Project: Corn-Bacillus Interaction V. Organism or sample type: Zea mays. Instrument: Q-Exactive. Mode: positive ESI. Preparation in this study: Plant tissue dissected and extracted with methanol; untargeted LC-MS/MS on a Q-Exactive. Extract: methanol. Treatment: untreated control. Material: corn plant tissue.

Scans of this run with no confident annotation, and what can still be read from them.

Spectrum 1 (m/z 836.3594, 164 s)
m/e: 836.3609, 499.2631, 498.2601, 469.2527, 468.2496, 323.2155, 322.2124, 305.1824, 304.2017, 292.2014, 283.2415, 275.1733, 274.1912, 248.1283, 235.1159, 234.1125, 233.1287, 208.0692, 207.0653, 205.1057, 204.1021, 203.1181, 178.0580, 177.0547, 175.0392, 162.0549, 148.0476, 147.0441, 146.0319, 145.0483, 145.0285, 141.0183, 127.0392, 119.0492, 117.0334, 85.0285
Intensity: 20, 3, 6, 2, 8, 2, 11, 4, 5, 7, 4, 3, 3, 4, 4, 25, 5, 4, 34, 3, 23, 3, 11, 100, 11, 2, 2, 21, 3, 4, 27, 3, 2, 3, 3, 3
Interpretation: C43H54N3O14+; most likely C43H53N3O14 as [M+H]+. No structure assigned. A better scan would help confirm this. (p = 0.75).
Annotated peaks: 836.3609 C43H54N3O14+ (precursor) | 498.2601 C27H36N3O6+ | 468.2496 C26H34N3O5+ | 322.2124 C17H28N3O3+ | 304.2017 C17H26N3O2+ | 292.2014 C16H26N3O2+ | 234.1125 C13H16NO3+ | 233.1287 C13H17N2O2+ | 207.0653 C11H11O4+ | 204.1021 C12H14NO2+ | 177.0547 C10H9O3+ | 175.0392 C10H7O3+ | 147.0441 C9H7O2+ | 145.0285 C9H5O2+

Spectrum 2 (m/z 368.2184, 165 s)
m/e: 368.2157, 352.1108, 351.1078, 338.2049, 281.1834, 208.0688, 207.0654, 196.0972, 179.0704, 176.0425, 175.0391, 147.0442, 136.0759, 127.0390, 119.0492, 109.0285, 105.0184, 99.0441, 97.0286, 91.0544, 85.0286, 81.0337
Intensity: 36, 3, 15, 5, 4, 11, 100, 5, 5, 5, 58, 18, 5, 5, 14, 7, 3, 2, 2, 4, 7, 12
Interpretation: Candidate ion formulas, none certain: C18H30N3O5+ (score 0.17, explains 80%). Fragments with one fitting formula: 85.0286 C4H5O2+.

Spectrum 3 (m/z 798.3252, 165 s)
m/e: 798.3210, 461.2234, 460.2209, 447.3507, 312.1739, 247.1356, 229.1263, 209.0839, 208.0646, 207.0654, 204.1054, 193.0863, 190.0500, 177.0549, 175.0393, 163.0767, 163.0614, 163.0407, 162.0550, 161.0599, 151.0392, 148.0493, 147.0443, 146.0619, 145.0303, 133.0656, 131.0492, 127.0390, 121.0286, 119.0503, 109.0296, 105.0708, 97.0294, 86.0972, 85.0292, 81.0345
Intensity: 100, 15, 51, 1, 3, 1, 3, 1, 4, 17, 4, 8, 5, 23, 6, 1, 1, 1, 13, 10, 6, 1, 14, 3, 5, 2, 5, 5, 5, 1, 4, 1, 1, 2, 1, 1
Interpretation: C41H49N3NaO12+; most likely C41H49N3O12 as [M+Na]+. No structure assigned. This ion alone may not settle the call. (p = 0.74).
Annotated peaks: 798.3210 C41H49N3NaO12+ (precursor) | 207.0654 C11H11O4+ | 193.0863 C11H13O3+ | 190.0500 C10H8NO3+ | 177.0549 C10H9O3+ | 175.0393 C10H7O3+ | 162.0550 C9H8NO2+ | 161.0599 C10H9O2+ | 151.0392 C8H7O3+ | 147.0443 C9H7O2+ | 131.0492 C9H7O+ | 127.0390 C6H7O3+ | 121.0286 C7H5O2+

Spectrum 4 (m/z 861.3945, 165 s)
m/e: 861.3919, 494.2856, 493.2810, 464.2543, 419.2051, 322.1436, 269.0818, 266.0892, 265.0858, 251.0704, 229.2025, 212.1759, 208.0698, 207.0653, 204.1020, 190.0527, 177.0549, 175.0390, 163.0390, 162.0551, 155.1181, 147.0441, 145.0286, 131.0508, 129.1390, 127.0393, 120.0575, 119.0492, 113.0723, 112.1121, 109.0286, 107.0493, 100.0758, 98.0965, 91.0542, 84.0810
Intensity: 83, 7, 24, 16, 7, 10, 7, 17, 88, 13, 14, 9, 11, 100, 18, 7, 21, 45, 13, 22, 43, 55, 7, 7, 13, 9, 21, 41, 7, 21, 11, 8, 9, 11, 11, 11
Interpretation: Fragments with one fitting formula: 129.1390 C7H17N2+, 112.1121 C7H14N+, 98.0965 C6H12N+, 91.0542 C7H7+, 84.0810 C5H10N+.

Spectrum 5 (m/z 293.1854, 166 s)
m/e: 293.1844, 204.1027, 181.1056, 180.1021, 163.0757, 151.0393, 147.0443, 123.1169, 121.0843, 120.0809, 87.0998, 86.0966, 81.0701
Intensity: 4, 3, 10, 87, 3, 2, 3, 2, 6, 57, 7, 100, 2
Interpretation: Tentatively COC(=O)C(Cc1ccccc1)NC(=O)C(N)CC(C)C or a related isomer (C16H24N2O3, [M+H]+). Likely class: Carboxylic acids and derivatives. (p = 0.70).
Annotated peaks: 293.1844 C16H25N2O3+ (precursor) | 180.1021 C10H14NO2+ (C6H11NO lost) | 120.0809 C8H10N+ (C8H15NO3 lost) | 86.0966 C5H12N+
Chance of each structure for C16H24N2O3 [M+H]+: COC(=O)C(Cc1ccccc1)NC(=O)C(N)CC(C)C 0.70 | not listed 0.30

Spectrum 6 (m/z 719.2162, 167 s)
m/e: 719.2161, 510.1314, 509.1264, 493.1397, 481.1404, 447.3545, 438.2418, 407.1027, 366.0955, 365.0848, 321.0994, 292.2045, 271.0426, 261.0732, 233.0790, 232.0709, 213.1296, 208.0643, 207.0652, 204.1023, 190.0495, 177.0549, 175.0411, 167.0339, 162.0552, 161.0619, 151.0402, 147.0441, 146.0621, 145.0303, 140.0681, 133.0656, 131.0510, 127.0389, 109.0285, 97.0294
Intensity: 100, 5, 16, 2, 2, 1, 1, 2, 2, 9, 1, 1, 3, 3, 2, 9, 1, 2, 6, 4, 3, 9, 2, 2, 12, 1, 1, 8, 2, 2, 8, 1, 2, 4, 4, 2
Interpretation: C32H40NaO17+; most likely C32H40O17 as [M+Na]+. No structure assigned. A better scan would help confirm this. (p = 0.89).
Annotated peaks: 719.2161 C32H40NaO17+ (precursor) | 481.1404 C15H29O17+ | 407.1027 C12H23O15+ | 366.0955 C17H18O9+• | 271.0426 C9H12NaO8+ | 261.0732 C12H14NaO5+ | 233.0790 C11H14NaO4+ | 232.0709 C11H13NaO4+• | 207.0652 C11H11O4+ | 177.0549 C10H9O3+ | 167.0339 C8H7O4+ | 147.0441 C9H7O2+ | 133.0656 C9H9O+ | 127.0389 C6H7O3+ | 109.0285 C6H5O2+ | 97.0294 C5H5O2+

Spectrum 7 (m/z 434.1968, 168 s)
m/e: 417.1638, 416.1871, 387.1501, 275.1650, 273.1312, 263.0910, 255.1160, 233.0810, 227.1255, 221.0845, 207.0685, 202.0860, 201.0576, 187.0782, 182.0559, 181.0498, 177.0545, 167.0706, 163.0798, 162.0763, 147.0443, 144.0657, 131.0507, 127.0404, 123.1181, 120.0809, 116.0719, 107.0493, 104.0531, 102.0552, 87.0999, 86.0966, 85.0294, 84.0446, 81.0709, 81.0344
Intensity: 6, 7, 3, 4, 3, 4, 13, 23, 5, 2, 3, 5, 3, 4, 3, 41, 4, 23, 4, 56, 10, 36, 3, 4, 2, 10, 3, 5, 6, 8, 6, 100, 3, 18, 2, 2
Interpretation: Candidate ion formulas, none certain: C26H28NO5+ (score 0.81, explains 82%); C18H32N3O7S+ (score 0.10, explains 94%). If right, neutral C26H27NO5, [M+H]+. Under C26H28NO5+: assigned ions: 416.1871 C26H26NO4+, 263.0910 C14H15O5+, 255.1160 C20H15+, 233.0810 C13H13O4+, 202.0860 C12H12NO2+, 181.0498 C9H9O4+, 177.0545 C10H9O3+, 167.0706 C9H11O3+, 162.0763 C6H12NO4+, 147.0443 C9H7O2+, 144.0657 C6H10NO3+, 120.0809 C8H10N+, 107.0493 C7H7O+, 102.0552 C4H8NO2+, 86.0966 C5H12N+, 84.0446 C4H6NO+.

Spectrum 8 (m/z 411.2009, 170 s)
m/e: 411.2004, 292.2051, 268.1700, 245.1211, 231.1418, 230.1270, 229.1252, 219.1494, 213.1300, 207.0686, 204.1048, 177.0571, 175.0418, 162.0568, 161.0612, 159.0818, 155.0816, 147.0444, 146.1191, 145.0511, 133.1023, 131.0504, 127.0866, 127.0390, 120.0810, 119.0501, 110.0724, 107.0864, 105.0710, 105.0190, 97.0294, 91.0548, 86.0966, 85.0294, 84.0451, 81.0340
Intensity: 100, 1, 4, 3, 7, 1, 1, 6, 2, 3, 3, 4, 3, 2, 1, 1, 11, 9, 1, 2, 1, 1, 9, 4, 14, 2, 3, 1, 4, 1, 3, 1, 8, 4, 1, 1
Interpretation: Fragments with one fitting formula: 133.1023 C10H13+, 120.0810 C8H10N+, 107.0864 C8H11+, 105.0710 C8H9+, 105.0190 C3H5O4+, 97.0294 C5H5O2+, 91.0548 C7H7+, 86.0966 C5H12N+, 85.0294 C4H5O2+, 84.0451 C4H6NO+, 81.0340 C5H5O+.
